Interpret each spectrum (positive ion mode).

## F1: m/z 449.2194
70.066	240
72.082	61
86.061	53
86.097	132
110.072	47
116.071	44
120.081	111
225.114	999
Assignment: Possibly a dimer of the ion at 225.114. Low-mass fragments fit 120.081 C8H10N+, 86.097 C5H12N+, 86.061 C4H8NO+, 70.066 C4H8N+. Often a marker: 70.066 (proline immonium); isomers are possible. Formula candidates: C25H29N4O4+ (score 0.39, explains 90%). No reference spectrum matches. Observed at 4.4 min.

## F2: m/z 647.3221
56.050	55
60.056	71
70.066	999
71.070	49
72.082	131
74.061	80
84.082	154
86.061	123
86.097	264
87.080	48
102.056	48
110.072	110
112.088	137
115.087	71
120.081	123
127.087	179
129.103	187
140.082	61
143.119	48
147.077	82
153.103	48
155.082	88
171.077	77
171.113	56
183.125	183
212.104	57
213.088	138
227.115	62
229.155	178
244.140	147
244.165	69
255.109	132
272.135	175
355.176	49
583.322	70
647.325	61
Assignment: Ion formula probably C26H47N8O9S+. A better scan would help confirm this. Estimated probability 0.61. Observed at 1.2 min.
Annotated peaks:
- 647.325 C26H47N8O9S+ (precursor)
- 583.322 C25H43N8O8+ (CH4OS lost)
- 229.155 C11H21N2O3+
- 227.115 C9H15N4O3+
- 212.104 C9H14N3O3+
- 183.125 C8H15N4O+
- 171.113 C8H15N2O2+
- 171.077 C7H11N2O3+
- 155.082 C7H11N2O2+
- 153.103 C8H13N2O+
- 147.077 C5H11N2O3+
- 143.119 C7H15N2O+
- 140.082 C6H10N3O+
- 129.103 C6H13N2O+
- 127.087 C6H11N2O+
- 120.081 C8H10N+
- 115.087 C5H11N2O+
- 112.088 C5H10N3+
- 110.072 C5H8N3+
- 102.056 C4H8NO2+
- 87.080 C5H11O+
- 86.097 C5H12N+
- 86.061 C4H8NO+
- 84.082 C5H10N+
- 74.061 C3H8NO+
- 72.082 C4H10N+
- 70.066 C4H8N+
- 56.050 C3H6N+

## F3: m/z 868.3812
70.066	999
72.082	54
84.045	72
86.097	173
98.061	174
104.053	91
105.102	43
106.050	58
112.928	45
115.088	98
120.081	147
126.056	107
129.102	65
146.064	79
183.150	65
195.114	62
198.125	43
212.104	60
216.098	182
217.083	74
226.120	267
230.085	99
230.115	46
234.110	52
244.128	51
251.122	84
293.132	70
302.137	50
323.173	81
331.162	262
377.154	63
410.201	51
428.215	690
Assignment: Low-mass fragments fit 129.102 C6H13N2O+, 126.056 C6H8NO2+, 120.081 C8H10N+, 106.050 C3H8NO3+, 98.061 C5H8NO+, 86.097 C5H12N+, 84.045 C4H6NO+, 70.066 C4H8N+. Often a marker: 86.097 (leucine or isoleucine immonium), 70.066 (proline immonium); isomers are possible. Formula: undetermined. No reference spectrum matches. Observed at 5.2 min.

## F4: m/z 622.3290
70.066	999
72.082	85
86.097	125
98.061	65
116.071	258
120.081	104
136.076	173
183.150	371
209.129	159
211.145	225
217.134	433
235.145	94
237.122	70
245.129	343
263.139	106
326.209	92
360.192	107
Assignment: Low-mass fragments fit 136.076 C8H10NO+, 120.081 C8H10N+, 116.071 C5H10NO2+, 98.061 C5H8NO+, 86.097 C5H12N+, 72.082 C4H10N+, 70.066 C4H8N+. Often a marker: 136.076 (tyrosine immonium), 70.066 (proline immonium); isomers are possible. Formula candidates: C38H44N3O5+ (score 0.20, explains 92%). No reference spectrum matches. Observed at 5.6 min.

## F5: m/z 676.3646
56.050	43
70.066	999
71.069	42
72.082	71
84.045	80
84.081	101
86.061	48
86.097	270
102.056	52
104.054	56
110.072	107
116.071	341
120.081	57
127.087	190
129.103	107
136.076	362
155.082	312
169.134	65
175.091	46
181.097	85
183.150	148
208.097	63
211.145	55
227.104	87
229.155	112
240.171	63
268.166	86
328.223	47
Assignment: Ion C32H50N7O9+, likely [M+H]+ of C32H49N7O9; structure open. Estimated probability 0.87. Observed at 4.5 min.
Annotated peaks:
- 328.223 C16H30N3O4+
- 268.166 C13H22N3O3+
- 240.171 C12H22N3O2+
- 229.155 C11H21N2O3+
- 227.104 C10H15N2O4+
- 211.145 C11H19N2O2+
- 208.097 C11H14NO3+
- 183.150 C10H19N2O+
- 181.097 C9H13N2O2+
- 169.134 C9H17N2O+
- 155.082 C7H11N2O2+
- 136.076 C8H10NO+
- 129.103 C6H13N2O+
- 127.087 C6H11N2O+
- 120.081 C8H10N+
- 116.071 C5H10NO2+
- 110.072 C5H8N3+
- 102.056 C4H8NO2+
- 86.097 C5H12N+
- 86.061 C4H8NO+
- 84.081 C5H10N+
- 84.045 C4H6NO+
- 72.082 C4H10N+
- 70.066 C4H8N+
- 56.050 C3H6N+

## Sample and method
Instrument: Q Exactive
Study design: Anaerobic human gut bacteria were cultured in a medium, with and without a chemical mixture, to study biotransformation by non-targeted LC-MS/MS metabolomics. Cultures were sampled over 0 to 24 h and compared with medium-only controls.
Run details: time: 18 h; treatment: chemical mixture added; run type: medium control; method: C18 reverse phase, positive ESI, Q Exactive; extract: methanol-water 1:1
Study: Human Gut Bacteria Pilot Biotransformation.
